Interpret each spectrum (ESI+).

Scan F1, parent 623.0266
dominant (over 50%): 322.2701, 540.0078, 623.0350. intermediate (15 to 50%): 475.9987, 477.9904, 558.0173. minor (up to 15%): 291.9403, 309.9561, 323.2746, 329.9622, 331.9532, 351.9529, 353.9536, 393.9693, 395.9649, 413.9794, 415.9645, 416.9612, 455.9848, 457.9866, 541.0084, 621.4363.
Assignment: Likely inorganic or metal-containing ion. A better scan would help confirm this. Estimated probability 0.78. RT = 12.2 min

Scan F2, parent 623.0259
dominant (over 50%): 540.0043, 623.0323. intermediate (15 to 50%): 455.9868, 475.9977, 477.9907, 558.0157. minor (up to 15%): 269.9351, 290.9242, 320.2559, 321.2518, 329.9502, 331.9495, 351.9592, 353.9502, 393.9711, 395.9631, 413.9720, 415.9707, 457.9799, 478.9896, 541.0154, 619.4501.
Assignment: Likely inorganic or metal-containing ion. Estimated probability 0.80. RT = 11.6 min

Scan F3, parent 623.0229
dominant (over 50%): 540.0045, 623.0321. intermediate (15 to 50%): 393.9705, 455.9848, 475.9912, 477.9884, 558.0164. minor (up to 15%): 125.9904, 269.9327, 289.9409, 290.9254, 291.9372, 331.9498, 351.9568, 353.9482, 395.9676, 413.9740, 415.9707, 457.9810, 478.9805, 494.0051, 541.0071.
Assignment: Likely inorganic or metal-containing ion. Estimated probability 0.80. RT = 18.8 min

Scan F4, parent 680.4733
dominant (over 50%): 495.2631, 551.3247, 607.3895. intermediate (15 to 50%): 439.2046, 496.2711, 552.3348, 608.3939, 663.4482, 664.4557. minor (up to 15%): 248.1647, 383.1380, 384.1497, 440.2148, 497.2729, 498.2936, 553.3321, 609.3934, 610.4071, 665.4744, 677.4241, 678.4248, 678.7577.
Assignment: Ion formula probably C42H67NO4P+. Estimated probability 0.63. RT = 13.5 min.
Fragment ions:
  m/z 383.1380 C22H24O4P+
  m/z 439.2046 C26H32O4P+
  m/z 495.2631 C30H40O4P+
  m/z 551.3247 C34H48O4P+
  m/z 607.3895 C38H56O4P+ (loss of C4H11N)
  m/z 663.4482 C42H64O4P+ (loss of NH3)
  m/z 664.4557 C41H63NO4P+ (loss of CH4)

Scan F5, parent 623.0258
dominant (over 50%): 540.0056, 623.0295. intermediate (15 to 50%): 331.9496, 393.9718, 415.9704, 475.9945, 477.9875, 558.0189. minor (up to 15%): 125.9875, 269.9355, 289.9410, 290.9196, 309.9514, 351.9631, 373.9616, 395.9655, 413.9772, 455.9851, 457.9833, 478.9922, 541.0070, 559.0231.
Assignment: Likely inorganic or metal-containing ion. Estimated probability 0.80. RT = 11.1 min

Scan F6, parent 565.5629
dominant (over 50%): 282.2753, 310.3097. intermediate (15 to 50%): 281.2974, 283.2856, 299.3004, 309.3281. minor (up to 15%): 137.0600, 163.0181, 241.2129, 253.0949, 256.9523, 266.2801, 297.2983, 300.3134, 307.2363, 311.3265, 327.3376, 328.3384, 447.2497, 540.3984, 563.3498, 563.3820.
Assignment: Composition C36H73N2O2+; not identified further. Estimated probability 1.00. RT = 12.8 min.
Fragment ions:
  m/z 137.0600 C8H9O2+
  m/z 281.2974 C18H37N2+
  m/z 309.3281 C20H41N2+
  m/z 310.3097 C20H40NO+
  m/z 327.3376 C20H43N2O+

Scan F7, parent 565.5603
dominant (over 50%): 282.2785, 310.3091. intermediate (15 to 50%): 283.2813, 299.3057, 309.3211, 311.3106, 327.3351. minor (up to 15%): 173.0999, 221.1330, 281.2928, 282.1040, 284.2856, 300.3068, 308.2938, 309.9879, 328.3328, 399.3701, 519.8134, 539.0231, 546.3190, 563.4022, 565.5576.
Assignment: [M+H]+ of C36H72N2O2; probably N-[2-(hexadecanoylamino)ethyl]octadecanamide, CCCCCCCCCCCCCCCCCC(=O)NCCNC(=O)CCCCCCCCCCCCCCC or a near isomer. Estimated probability 0.71. RT = 12.9 min.
Chance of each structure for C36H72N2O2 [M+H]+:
  N-[2-(hexadecanoylamino)ethyl]octadecanamide, CCCCCCCCCCCCCCCCCC(=O)NCCNC(=O)CCCCCCCCCCCCCCC 71%
  not listed 29%
Fragment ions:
  m/z 281.2928 C18H37N2+
  m/z 282.2785 C18H36NO+
  m/z 299.3057 C18H39N2O+
  m/z 310.3091 C20H40NO+
  m/z 327.3351 C20H43N2O+

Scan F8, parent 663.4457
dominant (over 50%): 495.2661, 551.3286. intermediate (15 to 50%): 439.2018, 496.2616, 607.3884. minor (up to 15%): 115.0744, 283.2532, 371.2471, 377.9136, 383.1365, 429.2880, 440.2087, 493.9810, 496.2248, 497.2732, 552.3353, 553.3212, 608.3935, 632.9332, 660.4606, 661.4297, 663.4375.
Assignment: Likely Tris(2,4-di-tert-butylphenyl)phosphate, CC(C)(C)c1ccc(OP(=O)(Oc2ccc(C(C)(C)C)cc2C(C)(C)C)Oc2ccc(C(C)(C)C)cc2C(C)(C)C)c(C(C)(C)C)c1 (C42H63O4P, [M+H]+). Estimated probability 0.81. RT = 13.6 min.
Chance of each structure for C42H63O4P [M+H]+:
  Tris(2,4-di-tert-butylphenyl)phosphate, CC(C)(C)c1ccc(OP(=O)(Oc2ccc(C(C)(C)C)cc2C(C)(C)C)Oc2ccc(C(C)(C)C)cc2C(C)(C)C)c(C(C)(C)C)c1 81%
  not listed 19%
Fragment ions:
  m/z 383.1365 C22H24O4P+
  m/z 439.2018 C26H32O4P+
  m/z 495.2661 C30H40O4P+
  m/z 551.3286 C34H48O4P+
  m/z 607.3884 C38H56O4P+ (loss of C4H8)

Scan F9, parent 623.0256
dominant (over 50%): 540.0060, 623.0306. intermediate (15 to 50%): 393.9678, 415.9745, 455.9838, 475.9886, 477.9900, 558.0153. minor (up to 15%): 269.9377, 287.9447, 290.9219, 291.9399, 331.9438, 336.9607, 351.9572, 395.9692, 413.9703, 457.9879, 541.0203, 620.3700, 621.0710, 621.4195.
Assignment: Likely inorganic or metal-containing ion. Estimated probability 0.80. RT = 12.8 min

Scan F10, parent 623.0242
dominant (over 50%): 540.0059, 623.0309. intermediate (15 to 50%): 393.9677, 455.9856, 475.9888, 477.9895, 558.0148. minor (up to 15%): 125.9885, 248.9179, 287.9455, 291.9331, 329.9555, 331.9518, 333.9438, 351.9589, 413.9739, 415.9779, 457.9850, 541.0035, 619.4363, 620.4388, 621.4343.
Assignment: Likely inorganic or metal-containing ion. Estimated probability 0.80. RT = 12.1 min

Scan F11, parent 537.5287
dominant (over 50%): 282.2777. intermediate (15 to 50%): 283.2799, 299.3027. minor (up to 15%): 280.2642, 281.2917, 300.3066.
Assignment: Tentatively N-[2-(hexadecanoylamino)ethyl]hexadecanamide, CCCCCCCCCCCCCCCC(=O)NCCNC(=O)CCCCCCCCCCCCCCC or a related isomer (C34H68N2O2, [M+H]+). Estimated probability 0.51. RT = 12.2 min.
Chance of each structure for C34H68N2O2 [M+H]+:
  N-[2-(hexadecanoylamino)ethyl]hexadecanamide, CCCCCCCCCCCCCCCC(=O)NCCNC(=O)CCCCCCCCCCCCCCC 47%
  not listed 53%
Fragment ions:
  m/z 282.2777 C18H36NO+
  m/z 299.3027 C18H39N2O+

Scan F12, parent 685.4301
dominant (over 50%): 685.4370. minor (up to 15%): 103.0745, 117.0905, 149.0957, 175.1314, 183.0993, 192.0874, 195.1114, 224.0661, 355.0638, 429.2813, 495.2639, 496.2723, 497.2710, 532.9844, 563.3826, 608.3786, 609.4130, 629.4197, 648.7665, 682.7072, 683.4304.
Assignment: Ion formula probably C42H63NaO4P+. This ion alone may not settle the call. RT = 13.5 min

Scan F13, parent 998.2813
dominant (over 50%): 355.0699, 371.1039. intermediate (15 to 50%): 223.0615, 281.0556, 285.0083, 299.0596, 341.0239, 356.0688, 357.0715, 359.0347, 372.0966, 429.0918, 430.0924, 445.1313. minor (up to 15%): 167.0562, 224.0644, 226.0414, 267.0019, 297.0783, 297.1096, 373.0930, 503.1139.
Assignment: Likely siloxane background ion. Estimated probability 0.95. RT = 13.6 min

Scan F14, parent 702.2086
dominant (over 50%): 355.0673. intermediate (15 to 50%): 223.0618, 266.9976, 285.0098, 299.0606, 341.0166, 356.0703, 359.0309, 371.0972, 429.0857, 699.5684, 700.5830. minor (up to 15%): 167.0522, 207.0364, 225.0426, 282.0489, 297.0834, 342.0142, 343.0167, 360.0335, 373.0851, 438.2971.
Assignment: Likely siloxane background ion. Estimated probability 0.95. RT = 12.8 min

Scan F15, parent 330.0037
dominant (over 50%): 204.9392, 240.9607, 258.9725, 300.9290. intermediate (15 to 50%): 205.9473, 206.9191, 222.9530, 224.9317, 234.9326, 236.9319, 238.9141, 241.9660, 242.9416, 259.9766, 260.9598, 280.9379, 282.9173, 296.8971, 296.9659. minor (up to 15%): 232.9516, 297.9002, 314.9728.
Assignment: Likely inorganic or metal-containing ion. Estimated probability 0.80. RT = 7.8 min

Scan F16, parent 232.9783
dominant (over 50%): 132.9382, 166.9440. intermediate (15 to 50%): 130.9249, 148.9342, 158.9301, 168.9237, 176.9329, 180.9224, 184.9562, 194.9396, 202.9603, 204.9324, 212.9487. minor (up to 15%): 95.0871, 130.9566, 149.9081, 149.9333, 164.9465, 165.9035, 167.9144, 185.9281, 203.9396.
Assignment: Likely inorganic or metal-containing ion. A better scan would help confirm this. Estimated probability 0.78. RT = 0.6 min

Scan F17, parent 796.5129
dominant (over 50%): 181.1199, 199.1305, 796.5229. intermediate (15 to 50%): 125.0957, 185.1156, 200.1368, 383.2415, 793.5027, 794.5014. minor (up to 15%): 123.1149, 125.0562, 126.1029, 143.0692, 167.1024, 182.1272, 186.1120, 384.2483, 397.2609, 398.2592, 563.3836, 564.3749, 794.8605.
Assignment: Ion C43H74NO12+, likely [M+NH4]+ of C43H70O12; structure open. Estimated probability 0.77. RT = 13.1 min.
Chance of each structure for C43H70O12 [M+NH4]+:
  Trinactin, CCC1CC2CCC(O2)C(C)C(=O)OC(CC)CC2CCC(O2)C(C)C(=O)OC(CC)CC2CCC(O2)C(C)C(=O)OC(C)CC2CCC(O2)C(C)C(=O)O1 30%
  CCC1CC2CCC(O2)C(C)C(=O)OC(C)CC2CCC(O2)C(C)C(=O)OC(C(C)C)CC2CCC(O2)C(C)C(=O)OC(C)CC2CCC(O2)C(C)C(=O)O1 30%
  not listed 40%
Fragment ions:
  m/z 123.1149 C9H15+
  m/z 125.0957 C8H13O+
  m/z 143.0692 C7H11O3+
  m/z 185.1156 C10H17O3+
  m/z 186.1120 C9H16NO3+
  m/z 199.1305 C11H19O3+
  m/z 397.2609 C22H37O6+
  m/z 564.3749 C28H54NO10+
  m/z 796.5229 C43H74NO12+ precursor

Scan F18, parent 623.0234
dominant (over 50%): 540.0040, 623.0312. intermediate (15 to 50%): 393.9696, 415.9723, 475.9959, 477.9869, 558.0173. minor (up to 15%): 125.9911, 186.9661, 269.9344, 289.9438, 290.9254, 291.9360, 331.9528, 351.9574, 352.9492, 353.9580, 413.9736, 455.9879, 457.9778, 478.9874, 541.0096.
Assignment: Likely inorganic or metal-containing ion. Estimated probability 0.80. RT = 19.8 min

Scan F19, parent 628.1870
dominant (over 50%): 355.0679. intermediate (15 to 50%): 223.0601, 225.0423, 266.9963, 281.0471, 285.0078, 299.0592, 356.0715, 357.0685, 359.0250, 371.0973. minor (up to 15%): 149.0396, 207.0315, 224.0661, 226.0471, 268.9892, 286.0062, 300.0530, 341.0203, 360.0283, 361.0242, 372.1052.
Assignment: Likely siloxane background ion. Estimated probability 0.95. RT = 12.1 min

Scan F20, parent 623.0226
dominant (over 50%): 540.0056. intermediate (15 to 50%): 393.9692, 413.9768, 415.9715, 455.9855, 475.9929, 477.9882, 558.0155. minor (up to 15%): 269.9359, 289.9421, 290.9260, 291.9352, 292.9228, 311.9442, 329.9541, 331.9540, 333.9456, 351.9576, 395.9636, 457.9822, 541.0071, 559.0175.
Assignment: Likely inorganic or metal-containing ion. Estimated probability 0.80. RT = 16.1 min

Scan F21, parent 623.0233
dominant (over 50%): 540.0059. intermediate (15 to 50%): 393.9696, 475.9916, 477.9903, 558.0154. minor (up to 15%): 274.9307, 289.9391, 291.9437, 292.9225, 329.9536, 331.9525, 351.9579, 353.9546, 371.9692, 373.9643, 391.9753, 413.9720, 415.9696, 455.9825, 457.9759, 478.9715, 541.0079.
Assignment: Likely inorganic or metal-containing ion. Estimated probability 0.80. RT = 20.5 min

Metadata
Organism or sample type: Pseudoalteromonas sp. with Candida albicans
Instrument: maXis
Extract: ethyl acetate
Medium: M1 agar
Strain: CO348
Treatment: co-culture with Candida albicans
Project: Pseudoalteromonas sp. genome mining.
